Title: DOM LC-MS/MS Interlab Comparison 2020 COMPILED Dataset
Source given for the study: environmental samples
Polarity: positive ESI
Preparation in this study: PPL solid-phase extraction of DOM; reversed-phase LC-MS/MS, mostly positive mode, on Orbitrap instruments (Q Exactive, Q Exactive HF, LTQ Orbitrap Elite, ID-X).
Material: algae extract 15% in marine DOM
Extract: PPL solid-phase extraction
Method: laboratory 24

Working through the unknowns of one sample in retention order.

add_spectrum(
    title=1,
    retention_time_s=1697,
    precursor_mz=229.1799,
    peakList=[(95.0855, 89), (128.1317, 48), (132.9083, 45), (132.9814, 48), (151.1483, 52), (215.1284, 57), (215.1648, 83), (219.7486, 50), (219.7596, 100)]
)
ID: Ion formula probably C13H25O3+. This spectrum alone may not be enough to confirm it.

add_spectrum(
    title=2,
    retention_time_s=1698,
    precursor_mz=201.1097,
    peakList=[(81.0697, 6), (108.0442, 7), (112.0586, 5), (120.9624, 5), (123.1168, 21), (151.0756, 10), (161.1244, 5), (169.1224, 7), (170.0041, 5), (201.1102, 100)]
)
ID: Formula: undetermined. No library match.

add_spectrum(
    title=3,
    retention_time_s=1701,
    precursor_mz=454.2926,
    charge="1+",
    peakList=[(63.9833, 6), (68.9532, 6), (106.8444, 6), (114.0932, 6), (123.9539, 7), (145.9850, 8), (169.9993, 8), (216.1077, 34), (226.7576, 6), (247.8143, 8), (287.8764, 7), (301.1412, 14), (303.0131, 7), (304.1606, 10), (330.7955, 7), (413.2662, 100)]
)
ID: Ion formula probably C21H45NO7P+. This scan alone may not settle the call.
Assigned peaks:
  413.2662 C19H42O7P+ (C2H3N lost)
  301.1412 C11H26O7P+
  169.9993 C6H5NO3P+

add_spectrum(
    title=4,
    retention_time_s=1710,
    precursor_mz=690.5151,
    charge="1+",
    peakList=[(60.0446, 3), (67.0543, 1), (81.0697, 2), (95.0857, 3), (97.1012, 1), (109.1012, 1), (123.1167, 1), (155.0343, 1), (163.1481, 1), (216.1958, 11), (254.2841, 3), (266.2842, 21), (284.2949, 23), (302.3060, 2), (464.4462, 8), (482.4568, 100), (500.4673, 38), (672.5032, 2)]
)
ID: Probably HexCer 31:1;O4, C37H71NO10, as [M+H]+.
Assigned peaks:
  500.4673 C30H62NO4+
  482.4568 C30H60NO3+
  464.4462 C30H58NO2+
  284.2949 C18H38NO+
  266.2842 C18H36N+
  216.1958 C12H26NO2+

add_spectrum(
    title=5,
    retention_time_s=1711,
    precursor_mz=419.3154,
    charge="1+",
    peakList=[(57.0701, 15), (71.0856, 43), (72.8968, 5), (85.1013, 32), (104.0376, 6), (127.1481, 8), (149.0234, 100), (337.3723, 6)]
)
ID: Ranked ion formulas (unconfirmed): C26H43O4+, score 0.89. Assuming C26H43O4+: main product ions: 149.0234 C8H5O3+, 127.1481 C9H19+, 85.1013 C6H13+, 71.0856 C5H11+, 57.0701 C4H9+. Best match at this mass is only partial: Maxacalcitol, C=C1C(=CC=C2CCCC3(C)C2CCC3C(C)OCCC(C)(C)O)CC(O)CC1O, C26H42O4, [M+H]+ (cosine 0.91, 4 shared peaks).

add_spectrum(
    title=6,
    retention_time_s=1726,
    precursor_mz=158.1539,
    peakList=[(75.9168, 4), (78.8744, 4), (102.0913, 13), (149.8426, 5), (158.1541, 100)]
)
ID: Likely formula C9H19NO ([M+H]+, ion C9H20NO+).

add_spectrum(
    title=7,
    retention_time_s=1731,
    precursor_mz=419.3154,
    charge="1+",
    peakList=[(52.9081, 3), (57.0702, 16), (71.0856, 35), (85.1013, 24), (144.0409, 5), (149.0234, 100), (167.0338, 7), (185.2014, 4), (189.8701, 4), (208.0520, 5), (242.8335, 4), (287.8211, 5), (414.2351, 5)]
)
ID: Ranked ion formulas (unconfirmed): C26H43O4+, score 0.78. Assuming C26H43O4+: peaks explained: 167.0338 C8H7O4+, 149.0234 C8H5O3+, 85.1013 C6H13+, 71.0856 C5H11+, 57.0702 C4H9+. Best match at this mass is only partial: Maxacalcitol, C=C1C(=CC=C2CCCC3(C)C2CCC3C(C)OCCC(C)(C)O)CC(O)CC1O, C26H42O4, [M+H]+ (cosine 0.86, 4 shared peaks).

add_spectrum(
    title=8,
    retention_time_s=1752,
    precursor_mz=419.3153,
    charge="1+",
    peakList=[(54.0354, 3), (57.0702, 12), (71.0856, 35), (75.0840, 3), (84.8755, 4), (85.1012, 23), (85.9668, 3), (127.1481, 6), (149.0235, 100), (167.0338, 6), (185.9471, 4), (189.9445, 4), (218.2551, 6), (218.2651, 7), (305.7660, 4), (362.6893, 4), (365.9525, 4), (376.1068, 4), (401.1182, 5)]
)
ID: Ranked ion formulas (unconfirmed): C26H43O4+, score 0.80. If right, neutral C26H42O4, [M+H]+. Assuming C26H43O4+: assigned ions: 167.0338 C8H7O4+, 149.0235 C8H5O3+, 127.1481 C9H19+, 85.1012 C6H13+, 71.0856 C5H11+, 57.0702 C4H9+. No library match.

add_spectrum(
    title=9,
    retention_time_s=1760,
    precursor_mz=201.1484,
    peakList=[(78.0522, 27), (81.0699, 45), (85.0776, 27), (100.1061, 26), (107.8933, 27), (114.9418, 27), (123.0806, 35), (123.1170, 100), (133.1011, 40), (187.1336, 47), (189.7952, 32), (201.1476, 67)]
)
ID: Likely formula C11H20O3 ([M+H]+, ion C11H21O3+).
Assigned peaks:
  201.1476 precursor
  187.1336 C10H19O3+ (CH2 lost)
  133.1011 C10H13+ (CH8O3 lost)
  123.1170 C9H15+ (C2H6O3 lost)
  123.0806 C8H11O+ (C3H10O2 lost)
  81.0699 C6H9+

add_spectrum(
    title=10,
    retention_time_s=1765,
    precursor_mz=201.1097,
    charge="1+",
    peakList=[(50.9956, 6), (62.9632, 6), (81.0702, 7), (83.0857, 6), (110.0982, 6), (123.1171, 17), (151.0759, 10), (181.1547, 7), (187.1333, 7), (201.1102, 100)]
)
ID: Ion formula probably C8H18NaO4+. This spectrum alone may not be enough to confirm it.

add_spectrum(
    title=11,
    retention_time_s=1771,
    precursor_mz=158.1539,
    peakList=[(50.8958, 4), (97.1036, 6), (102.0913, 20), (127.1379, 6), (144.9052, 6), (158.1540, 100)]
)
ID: Likely formula C9H19NO ([M+H]+, ion C9H20NO+).

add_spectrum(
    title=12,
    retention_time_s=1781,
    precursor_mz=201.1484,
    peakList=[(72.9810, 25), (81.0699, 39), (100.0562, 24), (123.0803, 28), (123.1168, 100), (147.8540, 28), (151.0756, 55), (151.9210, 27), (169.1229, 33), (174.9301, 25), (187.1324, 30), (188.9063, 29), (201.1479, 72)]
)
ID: Likely formula C11H20O3 ([M+H]+, ion C11H21O3+). This scan alone may not settle the call.
Assigned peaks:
  201.1479 precursor
  187.1324 C10H19O3+ (CH2 lost)
  169.1229 C10H17O2+ (CH4O lost)
  123.1168 C9H15+ (C2H6O3 lost)
  123.0803 C8H11O+ (C3H10O2 lost)
  81.0699 C6H9+

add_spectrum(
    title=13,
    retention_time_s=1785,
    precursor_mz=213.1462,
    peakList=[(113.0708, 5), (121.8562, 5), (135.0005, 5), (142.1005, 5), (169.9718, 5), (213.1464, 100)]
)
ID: The ion is C10H22NaO3+. Another ion of the same compound would help confirm this.

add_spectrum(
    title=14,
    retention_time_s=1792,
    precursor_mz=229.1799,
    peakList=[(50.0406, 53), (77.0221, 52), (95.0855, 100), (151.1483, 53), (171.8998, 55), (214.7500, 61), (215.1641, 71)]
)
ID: Ion formula probably C13H25O3+.
Assigned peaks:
  215.1641 C12H23O3+ (CH2 lost)
  151.1483 C11H19+ (C2H6O3 lost)
  95.0855 C7H11+

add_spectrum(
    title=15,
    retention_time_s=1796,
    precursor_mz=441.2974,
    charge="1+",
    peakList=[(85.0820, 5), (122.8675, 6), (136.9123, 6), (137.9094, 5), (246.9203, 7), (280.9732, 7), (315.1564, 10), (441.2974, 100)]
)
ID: The ion is C26H42NaO4+. Another ion of the same compound would help confirm this.

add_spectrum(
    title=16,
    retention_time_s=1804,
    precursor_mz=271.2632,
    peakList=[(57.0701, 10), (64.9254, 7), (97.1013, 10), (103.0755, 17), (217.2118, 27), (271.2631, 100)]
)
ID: Likely formula C17H34O2 ([M+H]+, ion C17H35O2+).
Chance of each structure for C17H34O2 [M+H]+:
  Ethyl pentadecanoate, CCCCCCCCCCCCCCC(=O)OCC (0.08)
  dodecyl pentanoate, CCCCCCCCCCCCOC(=O)CCCC (0.04)
  Methyl hexadecanoate, CCCCCCCCCCCCCCCC(=O)OC (0.04)
  none of these (0.84)
Assigned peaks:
  271.2631 precursor
  103.0755 C5H11O2+
  97.1013 C7H13+
  57.0701 C4H9+

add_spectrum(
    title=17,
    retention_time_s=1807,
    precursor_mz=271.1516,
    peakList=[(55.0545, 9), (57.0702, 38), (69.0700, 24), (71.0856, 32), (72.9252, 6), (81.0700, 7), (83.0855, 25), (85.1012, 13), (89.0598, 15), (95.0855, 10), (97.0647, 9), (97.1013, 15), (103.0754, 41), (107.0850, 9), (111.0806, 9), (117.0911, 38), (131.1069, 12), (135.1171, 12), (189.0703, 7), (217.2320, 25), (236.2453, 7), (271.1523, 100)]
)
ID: Small ions: 135.1171 C10H15+, 131.1069 C7H15O2+, 117.0911 C6H13O2+, 103.0754 C5H11O2+, 97.1013 C7H13+, 95.0855 C7H11+, 89.0598 C4H9O2+, 85.1012 C6H13+, 83.0855 C6H11+, 81.0700 C6H9+, 71.0856 C5H11+, 69.0700 C5H9+, 57.0702 C4H9+, 55.0545 C4H7+. Often a marker: 89.0598 (polyethylene glycol unit); isomers are possible. Ranked ion formulas (unconfirmed): C12H24NaO5+, score 0.11. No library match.

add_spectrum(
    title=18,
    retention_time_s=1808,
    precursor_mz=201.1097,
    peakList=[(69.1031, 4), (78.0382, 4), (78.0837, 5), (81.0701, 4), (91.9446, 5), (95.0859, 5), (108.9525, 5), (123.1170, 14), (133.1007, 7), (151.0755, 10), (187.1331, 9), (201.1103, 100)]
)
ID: Ion formula probably C8H18NaO4+. This scan alone may not settle the call.

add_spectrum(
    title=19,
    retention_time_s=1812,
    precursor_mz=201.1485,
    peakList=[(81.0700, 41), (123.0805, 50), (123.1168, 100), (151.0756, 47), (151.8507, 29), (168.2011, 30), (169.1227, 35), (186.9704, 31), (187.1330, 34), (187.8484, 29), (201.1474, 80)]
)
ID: Likely formula C11H20O3 ([M+H]+, ion C11H21O3+).
Assigned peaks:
  201.1474 precursor
  187.1330 C10H19O3+ (CH2 lost)
  169.1227 C10H17O2+ (CH4O lost)
  123.1168 C9H15+ (C2H6O3 lost)
  123.0805 C8H11O+ (C3H10O2 lost)
  81.0700 C6H9+

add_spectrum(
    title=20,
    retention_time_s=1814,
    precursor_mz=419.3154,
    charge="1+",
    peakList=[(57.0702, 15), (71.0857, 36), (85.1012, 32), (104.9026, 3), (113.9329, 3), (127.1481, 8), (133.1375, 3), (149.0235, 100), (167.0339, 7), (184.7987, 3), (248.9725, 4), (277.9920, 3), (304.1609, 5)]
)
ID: Ranked ion formulas (unconfirmed): C26H43O4+, score 0.89. Assuming C26H43O4+: peaks explained: 167.0339 C8H7O4+, 149.0235 C8H5O3+, 127.1481 C9H19+, 85.1012 C6H13+, 71.0857 C5H11+, 57.0702 C4H9+. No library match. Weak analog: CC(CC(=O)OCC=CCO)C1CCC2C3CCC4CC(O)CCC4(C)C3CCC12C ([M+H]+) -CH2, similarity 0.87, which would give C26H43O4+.

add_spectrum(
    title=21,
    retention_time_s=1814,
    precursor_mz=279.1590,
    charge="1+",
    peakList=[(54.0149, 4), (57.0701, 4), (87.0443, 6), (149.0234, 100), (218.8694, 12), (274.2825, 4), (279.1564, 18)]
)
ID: Likely formula C16H22O4 ([M+H]+, ion C16H23O4+). Class: Benzene and substituted derivatives.
Chance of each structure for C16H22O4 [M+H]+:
  Dibutyl phthalate, CCCCOC(=O)c1ccccc1C(=O)OCCCC (0.30)
  Diisobutyl phthalate, CC(C)COC(=O)c1ccccc1C(=O)OCC(C)C (0.07)
  none of these (0.63)
Assigned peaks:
  279.1564 precursor
  149.0234 C8H5O3+
  87.0443 C4H7O2+

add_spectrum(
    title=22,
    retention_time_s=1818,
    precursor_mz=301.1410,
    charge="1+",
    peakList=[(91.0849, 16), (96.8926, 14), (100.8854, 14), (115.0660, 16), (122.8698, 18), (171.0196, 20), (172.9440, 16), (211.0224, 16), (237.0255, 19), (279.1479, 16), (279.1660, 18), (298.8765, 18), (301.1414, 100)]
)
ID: The ion is C16H22NaO4+. Another ion of the same compound would help confirm this.
